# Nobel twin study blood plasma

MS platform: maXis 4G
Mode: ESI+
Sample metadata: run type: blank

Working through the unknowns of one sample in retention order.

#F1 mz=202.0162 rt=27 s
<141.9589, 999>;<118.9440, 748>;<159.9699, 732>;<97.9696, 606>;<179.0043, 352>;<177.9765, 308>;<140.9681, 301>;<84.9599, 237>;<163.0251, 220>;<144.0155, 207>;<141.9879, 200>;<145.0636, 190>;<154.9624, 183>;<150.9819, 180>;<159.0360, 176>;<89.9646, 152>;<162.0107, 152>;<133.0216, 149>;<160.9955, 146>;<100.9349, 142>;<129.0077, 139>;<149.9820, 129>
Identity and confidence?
Likely inorganic or metal-containing ion.

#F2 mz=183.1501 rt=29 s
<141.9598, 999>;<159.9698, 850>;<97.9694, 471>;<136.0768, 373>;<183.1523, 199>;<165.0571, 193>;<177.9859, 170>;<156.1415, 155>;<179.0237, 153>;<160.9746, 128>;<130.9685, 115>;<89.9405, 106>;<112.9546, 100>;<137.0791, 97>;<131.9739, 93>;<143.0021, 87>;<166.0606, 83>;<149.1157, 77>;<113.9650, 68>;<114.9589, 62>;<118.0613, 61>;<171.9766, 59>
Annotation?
Ion formula C10H19N2O+; adduct and structure open. A better scan would help confirm this. Some main peaks are unassigned, so the spectrum may be mixed.

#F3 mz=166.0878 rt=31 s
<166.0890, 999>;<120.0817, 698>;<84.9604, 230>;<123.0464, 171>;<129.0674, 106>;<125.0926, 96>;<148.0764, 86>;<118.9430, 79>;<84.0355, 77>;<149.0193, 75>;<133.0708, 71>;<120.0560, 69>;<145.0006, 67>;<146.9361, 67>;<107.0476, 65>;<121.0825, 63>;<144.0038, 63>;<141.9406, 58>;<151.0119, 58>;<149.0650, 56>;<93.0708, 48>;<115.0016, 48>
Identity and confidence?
Losses from the precursor: H2O to 148.0764, CH2O2 to 120.0817.

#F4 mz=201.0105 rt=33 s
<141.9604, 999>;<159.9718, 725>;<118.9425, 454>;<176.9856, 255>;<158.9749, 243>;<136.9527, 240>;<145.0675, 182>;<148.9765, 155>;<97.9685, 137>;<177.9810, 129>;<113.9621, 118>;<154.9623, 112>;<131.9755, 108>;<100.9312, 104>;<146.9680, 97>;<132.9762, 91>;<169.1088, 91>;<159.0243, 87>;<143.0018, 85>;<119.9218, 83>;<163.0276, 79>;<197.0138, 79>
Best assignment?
Likely inorganic or metal-containing ion.

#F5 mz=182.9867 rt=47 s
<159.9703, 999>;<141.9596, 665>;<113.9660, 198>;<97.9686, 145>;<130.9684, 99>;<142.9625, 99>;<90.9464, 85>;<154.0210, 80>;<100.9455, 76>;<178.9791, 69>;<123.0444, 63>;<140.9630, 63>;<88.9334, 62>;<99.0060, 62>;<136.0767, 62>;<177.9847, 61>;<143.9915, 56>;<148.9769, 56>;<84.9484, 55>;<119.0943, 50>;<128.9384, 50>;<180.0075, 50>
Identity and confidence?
Likely inorganic or metal-containing ion.

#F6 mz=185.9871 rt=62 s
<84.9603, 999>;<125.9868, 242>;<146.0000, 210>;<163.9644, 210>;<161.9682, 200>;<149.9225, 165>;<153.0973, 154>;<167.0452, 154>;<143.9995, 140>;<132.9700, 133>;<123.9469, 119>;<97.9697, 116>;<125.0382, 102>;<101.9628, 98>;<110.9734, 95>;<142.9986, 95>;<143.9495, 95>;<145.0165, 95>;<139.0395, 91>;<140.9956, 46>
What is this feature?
Likely inorganic or metal-containing ion.

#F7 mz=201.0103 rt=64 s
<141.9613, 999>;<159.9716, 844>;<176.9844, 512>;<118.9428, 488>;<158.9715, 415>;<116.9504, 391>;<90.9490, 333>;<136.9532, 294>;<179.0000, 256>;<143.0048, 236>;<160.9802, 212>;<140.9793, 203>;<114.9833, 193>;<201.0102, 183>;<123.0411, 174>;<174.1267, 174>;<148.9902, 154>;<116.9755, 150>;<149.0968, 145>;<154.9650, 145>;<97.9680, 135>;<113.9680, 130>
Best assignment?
Likely inorganic or metal-containing ion.

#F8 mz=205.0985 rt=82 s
<188.0714, 999> [C11H10NO2+];<146.0611, 293>;<205.0984, 175> [C11H13N2O2+ (precursor)];<118.0655, 136> [C8H8N+ (piece *c1c[nH]c2ccccc12)];<147.0637, 70>;<189.0728, 68>;<159.0933, 65>;<130.0660, 45> [C9H8N+ indolylmethyl (quinolinium)];<143.0712, 31>;<115.0577, 25>;<144.9894, 24>;<170.0619, 23>;<165.0370, 22>;<142.0629, 21>;<119.0673, 20>;<159.0477, 20>;<131.0694, 19>;<147.0021, 18>;<117.0732, 17>;<144.0803, 17>;<160.0935, 17>;<145.0153, 17>
Identity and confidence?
[M+H]+ of C11H12N2O2, probably Tryptophan, NC(Cc1c[nH]c2ccccc12)C(=O)O. A better scan would help confirm this.
Possible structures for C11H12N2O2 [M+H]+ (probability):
Tryptophan, NC(Cc1c[nH]c2ccccc12)C(=O)O 0.79
other 0.21

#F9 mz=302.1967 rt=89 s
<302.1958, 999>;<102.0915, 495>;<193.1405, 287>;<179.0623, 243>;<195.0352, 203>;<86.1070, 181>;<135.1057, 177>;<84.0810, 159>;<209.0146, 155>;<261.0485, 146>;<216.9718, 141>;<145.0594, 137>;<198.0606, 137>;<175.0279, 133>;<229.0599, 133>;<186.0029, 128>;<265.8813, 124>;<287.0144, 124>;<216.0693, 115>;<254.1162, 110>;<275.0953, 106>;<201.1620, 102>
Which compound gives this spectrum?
Ion formula C15H28NO5+; adduct and structure open. A better scan would help confirm this. Some main peaks are unassigned, so the spectrum may be mixed.

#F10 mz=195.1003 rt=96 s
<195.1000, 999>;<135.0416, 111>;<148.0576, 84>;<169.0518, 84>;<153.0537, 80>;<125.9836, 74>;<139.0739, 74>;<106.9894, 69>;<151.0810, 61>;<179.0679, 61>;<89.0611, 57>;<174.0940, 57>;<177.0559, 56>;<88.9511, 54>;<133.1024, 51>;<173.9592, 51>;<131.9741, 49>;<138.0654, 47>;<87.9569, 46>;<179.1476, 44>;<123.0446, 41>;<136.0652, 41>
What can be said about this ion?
Best ion formula, uncertain: C9H16NaO3+. A better scan would help confirm this.

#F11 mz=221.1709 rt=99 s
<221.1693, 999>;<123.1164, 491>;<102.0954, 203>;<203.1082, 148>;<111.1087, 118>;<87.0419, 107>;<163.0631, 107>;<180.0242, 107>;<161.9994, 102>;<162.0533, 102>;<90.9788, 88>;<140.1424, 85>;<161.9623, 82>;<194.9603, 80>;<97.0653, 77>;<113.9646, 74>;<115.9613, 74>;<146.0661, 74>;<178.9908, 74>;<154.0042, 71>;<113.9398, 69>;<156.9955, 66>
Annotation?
Not annotated.

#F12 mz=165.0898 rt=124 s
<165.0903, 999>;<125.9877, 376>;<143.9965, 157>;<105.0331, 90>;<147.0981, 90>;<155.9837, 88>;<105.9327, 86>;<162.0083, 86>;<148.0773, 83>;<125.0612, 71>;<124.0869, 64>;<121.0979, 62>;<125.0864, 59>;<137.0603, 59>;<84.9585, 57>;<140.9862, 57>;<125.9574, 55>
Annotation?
Low-mass fragments fit 137.0603 C8H9O2+, 124.0869 C6H10N3+.

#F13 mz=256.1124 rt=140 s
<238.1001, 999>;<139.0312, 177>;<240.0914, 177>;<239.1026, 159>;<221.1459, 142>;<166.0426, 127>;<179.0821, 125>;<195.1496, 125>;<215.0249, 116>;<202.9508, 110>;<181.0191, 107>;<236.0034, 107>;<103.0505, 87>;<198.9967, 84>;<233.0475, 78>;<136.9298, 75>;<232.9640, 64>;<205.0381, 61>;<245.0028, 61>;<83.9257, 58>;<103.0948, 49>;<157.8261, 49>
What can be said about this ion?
Ranked ion formulas (unconfirmed): C11H18N3O2S+, score 0.09.

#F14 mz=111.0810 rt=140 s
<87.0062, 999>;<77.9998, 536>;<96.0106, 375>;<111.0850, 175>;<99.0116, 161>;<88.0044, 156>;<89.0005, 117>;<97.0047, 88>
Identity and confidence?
Best ion formula, uncertain: C7H11O+. A better scan would help confirm this. Some main peaks are unassigned, so the spectrum may be mixed.

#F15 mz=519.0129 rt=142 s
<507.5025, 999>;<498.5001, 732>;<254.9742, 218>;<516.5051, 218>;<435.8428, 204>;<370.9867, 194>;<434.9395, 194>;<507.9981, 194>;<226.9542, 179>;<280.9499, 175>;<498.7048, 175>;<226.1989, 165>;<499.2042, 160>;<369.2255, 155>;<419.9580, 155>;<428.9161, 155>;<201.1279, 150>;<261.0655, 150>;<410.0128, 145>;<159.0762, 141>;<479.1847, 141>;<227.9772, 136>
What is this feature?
Low-mass fragments fit 159.0762 C6H11N2O3+.

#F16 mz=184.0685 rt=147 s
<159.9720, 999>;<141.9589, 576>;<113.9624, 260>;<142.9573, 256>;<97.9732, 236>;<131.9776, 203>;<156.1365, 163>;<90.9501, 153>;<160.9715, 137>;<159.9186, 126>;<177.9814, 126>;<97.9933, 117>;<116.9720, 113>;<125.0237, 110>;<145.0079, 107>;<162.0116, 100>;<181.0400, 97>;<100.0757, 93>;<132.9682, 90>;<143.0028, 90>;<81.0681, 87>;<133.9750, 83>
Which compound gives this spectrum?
Best ion formula, uncertain: C9H11O4+. What was isolated is the M+1 isotope of that ion.

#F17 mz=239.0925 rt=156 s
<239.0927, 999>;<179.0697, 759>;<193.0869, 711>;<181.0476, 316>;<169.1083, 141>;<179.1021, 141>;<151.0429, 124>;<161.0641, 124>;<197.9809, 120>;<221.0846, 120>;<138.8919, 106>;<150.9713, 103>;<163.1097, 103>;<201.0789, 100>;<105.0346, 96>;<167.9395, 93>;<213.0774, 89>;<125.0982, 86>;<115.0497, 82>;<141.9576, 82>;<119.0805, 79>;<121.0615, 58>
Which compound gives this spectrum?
Ion formula C12H15O5+; adduct and structure open. A better scan would help confirm this.

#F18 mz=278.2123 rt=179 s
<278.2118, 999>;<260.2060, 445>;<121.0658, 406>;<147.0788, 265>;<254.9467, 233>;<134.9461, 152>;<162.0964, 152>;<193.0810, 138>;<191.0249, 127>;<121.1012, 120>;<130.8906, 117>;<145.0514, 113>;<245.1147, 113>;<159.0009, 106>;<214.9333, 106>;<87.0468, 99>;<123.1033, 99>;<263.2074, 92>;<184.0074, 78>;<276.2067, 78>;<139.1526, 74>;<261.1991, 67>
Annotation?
C17H28NO2+; most likely C17H27NO2 as [M+H]+. No structure assigned. Some main peaks are unassigned, so the spectrum may be mixed.

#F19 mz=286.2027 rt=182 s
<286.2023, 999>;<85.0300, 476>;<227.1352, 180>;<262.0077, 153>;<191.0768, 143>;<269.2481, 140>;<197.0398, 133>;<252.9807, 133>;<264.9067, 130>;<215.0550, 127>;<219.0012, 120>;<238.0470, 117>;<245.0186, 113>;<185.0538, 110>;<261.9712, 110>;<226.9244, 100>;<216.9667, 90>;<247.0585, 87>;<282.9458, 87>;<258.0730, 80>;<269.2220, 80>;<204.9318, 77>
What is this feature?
Ion formula C15H28NO4+; adduct and structure open. A better scan would help confirm this. Some main peaks are unassigned, so the spectrum may be mixed.

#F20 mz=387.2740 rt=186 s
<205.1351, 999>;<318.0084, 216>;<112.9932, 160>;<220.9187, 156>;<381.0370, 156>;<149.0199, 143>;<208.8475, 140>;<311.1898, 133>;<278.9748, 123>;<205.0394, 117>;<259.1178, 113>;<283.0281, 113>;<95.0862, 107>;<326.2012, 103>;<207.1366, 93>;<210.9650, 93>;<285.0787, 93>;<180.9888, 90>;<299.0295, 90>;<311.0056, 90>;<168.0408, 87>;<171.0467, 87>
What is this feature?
Ion formula C20H36N4NaO2+; adduct and structure open. A better scan would help confirm this.

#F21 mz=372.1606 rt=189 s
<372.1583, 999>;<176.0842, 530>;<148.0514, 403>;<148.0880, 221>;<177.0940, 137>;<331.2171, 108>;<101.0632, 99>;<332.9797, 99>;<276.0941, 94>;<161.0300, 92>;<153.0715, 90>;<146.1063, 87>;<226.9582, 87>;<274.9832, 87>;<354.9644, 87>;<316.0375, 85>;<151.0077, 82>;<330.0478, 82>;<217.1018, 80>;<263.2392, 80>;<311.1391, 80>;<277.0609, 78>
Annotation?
Tentatively Trazodone, O=c1n(CCCN2CCN(c3cccc(Cl)c3)CC2)nc2ccccn12 (C19H22ClN5O, [M+H]+).

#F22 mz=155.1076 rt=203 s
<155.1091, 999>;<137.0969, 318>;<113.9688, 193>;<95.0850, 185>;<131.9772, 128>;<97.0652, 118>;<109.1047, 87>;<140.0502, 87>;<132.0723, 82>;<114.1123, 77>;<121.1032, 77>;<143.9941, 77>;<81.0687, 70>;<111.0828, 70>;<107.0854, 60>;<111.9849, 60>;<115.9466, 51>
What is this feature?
Losses from the precursor: H2O to 137.0969. Low-mass fragments fit 137.0969 C9H13O+, 107.0854 C8H11+, 97.0652 C6H9O+, 95.0850 C7H11+.
